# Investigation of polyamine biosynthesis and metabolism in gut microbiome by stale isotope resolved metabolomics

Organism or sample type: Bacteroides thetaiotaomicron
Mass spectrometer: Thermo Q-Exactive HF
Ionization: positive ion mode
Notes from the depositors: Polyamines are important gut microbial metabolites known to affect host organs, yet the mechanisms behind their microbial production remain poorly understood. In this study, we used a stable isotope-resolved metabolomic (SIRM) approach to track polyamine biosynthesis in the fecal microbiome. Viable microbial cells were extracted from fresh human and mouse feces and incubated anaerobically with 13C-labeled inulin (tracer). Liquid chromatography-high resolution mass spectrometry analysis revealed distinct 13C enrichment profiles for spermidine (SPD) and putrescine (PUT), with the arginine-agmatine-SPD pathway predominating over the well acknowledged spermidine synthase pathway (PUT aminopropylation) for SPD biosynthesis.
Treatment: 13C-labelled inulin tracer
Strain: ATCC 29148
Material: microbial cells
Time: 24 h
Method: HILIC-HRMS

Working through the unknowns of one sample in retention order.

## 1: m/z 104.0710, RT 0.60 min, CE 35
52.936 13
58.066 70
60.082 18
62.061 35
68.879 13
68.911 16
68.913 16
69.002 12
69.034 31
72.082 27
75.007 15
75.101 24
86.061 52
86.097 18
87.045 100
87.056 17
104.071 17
Fragments: 87.045 C4H7O2+, 86.061 C4H8NO+, 69.034 C4H5O+, 62.061 C2H8NO+, 60.082 C3H10N+, 58.066 C3H8N+. Composition C4H10NO2+; not identified further.
Candidates, with the chance of each: gamma-Butyrolactone, O=C1CCCO1 as [M+NH4]+: 25%; gamma-Aminobutyric acid, NCCCC(=O)O as [M+H]+: 5%; 3-Aminobutanoic acid, CC(N)CC(=O)O as [M+H]+: 5%; 3-aminoisobutanoic acid, CC(CN)C(=O)O as [M+H]+: 4%; none of these: 61%

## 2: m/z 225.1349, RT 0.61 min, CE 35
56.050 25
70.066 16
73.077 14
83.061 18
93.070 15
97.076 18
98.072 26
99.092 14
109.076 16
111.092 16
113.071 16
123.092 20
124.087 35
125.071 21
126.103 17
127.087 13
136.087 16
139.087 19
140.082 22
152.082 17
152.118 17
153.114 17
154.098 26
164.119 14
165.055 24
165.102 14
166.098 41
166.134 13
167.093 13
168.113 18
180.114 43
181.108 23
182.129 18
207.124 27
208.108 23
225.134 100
Ion formula probably C10H17N4O2+. The spectrum may be mixed.

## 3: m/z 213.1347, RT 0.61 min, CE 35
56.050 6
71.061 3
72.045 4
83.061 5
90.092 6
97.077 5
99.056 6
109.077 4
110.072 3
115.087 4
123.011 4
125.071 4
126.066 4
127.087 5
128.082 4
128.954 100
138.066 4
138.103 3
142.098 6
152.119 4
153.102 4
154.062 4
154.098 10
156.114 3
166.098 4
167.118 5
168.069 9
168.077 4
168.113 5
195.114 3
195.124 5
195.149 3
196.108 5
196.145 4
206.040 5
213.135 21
Ion formula probably C9H17N4O2+. Another ion of the same compound would help confirm this. The spectrum may be mixed.

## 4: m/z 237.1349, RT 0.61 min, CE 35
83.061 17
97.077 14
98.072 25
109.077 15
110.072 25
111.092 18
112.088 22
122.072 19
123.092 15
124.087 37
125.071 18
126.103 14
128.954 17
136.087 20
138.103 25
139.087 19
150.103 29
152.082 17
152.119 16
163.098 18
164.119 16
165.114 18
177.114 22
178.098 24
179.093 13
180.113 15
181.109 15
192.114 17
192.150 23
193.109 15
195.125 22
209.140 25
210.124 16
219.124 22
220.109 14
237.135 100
Assigned ions: 209.140 C10H17N4O+, 150.103 C8H12N3+, 124.087 C6H10N3+. Ion formula probably C11H17N4O2+. The spectrum may be mixed.

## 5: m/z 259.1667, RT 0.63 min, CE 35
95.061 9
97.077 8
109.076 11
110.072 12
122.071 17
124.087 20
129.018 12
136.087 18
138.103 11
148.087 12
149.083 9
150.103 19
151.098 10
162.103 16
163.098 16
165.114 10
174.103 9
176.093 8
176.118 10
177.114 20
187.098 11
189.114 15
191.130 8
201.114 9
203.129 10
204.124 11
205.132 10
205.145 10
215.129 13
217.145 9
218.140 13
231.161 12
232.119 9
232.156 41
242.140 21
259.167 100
Ion formula probably C13H19N6+. Another ion of the same compound would help confirm this.

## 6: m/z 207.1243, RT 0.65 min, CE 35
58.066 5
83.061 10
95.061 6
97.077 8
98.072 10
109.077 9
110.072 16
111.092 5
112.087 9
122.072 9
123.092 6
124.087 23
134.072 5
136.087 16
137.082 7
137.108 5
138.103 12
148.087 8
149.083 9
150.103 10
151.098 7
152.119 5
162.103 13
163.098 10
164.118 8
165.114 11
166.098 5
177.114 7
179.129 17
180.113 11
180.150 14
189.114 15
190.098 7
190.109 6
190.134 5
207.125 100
Ion formula probably C10H15N4O+. Another ion of the same compound would help confirm this. The spectrum may be mixed.

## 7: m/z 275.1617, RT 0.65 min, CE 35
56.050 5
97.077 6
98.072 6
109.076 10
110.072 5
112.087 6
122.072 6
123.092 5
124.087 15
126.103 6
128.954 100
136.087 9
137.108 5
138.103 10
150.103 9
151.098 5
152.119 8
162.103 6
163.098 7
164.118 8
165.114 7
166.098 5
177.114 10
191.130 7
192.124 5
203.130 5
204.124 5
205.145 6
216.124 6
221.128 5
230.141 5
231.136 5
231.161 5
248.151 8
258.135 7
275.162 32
Fragments with one fitting formula: 164.118 C9H14N3+, 163.098 C8H11N4+, 152.119 C8H14N3+, 150.103 C8H12N3+, 138.103 C7H12N3+, 136.087 C7H10N3+, 124.087 C6H10N3+, 109.076 C6H9N2+. The spectrum may be mixed.

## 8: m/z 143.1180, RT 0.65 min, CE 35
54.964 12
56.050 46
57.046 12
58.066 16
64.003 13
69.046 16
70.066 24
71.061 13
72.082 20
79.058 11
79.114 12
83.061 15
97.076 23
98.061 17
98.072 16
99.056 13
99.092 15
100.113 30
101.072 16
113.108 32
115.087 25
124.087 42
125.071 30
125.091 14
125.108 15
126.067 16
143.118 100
Assigned ions: 115.087 C5H11N2O+, 113.108 C6H13N2+, 100.113 C6H14N+, 56.050 C3H6N+. Likely formula C7H14N2O ([M+H]+, ion C7H15N2O+). The spectrum may be mixed.

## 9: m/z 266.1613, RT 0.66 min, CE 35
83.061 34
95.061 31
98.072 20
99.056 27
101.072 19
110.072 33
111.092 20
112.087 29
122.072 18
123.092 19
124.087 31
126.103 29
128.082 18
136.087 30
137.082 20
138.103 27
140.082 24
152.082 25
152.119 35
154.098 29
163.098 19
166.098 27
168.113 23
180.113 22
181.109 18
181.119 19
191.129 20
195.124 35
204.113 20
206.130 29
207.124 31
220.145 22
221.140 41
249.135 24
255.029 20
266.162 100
Ion formula probably C12H20N5O2+. Another ion of the same compound would help confirm this.

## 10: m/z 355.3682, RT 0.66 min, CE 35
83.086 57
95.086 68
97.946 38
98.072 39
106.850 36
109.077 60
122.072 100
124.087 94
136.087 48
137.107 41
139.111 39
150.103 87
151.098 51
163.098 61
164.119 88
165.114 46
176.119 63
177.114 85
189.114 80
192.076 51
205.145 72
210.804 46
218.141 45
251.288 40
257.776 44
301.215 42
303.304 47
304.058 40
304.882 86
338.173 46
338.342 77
Composition C22H47N2O+; not identified further. This scan alone may not settle the call. The spectrum may be mixed.

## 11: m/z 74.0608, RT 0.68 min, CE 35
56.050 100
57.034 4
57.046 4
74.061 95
Composition C3H8NO+; not identified further. The spectrum may be mixed.
Candidates for C3H7NO [M+H]+, with the chance of each: N-Methylacetamide, CNC(C)=O: 17%; Acetone oxime, CC(C)=NO: 7%; 3-methylaziridin-2-ol, CC1NC1O: 4%; Oxazolidine, C1COCN1: 3%; none of these: 69%

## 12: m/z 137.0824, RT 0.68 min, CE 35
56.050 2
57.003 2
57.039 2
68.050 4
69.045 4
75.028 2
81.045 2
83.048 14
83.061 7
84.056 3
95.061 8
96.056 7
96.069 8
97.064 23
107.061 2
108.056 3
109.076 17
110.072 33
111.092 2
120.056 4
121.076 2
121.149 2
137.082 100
Composition C6H9N4+; not identified further. This scan alone may not settle the call.

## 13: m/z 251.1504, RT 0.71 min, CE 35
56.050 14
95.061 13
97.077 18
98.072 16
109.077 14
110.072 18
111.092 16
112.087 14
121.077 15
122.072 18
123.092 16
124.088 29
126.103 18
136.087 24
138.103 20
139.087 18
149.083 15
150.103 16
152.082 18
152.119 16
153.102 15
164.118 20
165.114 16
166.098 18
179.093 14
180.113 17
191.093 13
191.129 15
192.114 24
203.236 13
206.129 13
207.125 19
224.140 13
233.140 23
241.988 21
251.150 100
Ion formula probably C12H19N4O2+. Another ion of the same compound would help confirm this. The spectrum may be mixed.

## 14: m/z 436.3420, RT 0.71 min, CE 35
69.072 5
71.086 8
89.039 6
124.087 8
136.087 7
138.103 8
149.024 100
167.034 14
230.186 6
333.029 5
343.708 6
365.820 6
Composition C26H46NO4+; not identified further. This scan alone may not settle the call.
Candidates for C26H42O4 [M+NH4]+, with the chance of each: Dinonyl phthalate, CCCCCCCCCOC(=O)c1ccccc1C(=O)OCCCCCCCCC: 13%; Octyl decyl phthalate, CCCCCCCCCCOC(=O)c1ccccc1C(=O)OCCCCCCCC: 5%; 2-octadecoxycarbonylbenzoic acid, CCCCCCCCCCCCCCCCCCOC(=O)c1ccccc1C(=O)O: 5%; none of these: 77%

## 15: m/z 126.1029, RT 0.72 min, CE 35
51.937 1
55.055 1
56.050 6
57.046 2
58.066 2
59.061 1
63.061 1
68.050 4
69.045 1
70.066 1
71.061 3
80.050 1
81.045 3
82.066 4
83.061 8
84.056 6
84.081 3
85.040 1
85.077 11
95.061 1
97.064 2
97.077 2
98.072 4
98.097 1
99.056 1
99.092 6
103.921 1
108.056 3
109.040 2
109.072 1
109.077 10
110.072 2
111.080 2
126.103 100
Composition C6H12N3+; not identified further. This scan alone may not settle the call.

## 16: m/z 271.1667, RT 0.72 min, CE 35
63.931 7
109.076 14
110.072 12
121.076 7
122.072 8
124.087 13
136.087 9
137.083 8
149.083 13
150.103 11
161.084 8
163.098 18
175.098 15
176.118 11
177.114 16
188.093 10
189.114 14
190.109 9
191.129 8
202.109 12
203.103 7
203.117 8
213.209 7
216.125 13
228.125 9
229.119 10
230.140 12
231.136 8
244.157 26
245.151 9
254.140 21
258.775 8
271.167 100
Fragments: 254.140 C14H16N5+, 244.157 C13H18N5+, 189.114 C10H13N4+, 175.098 C9H11N4+, 163.098 C8H11N4+, 109.076 C6H9N2+. Ion formula probably C14H19N6+.
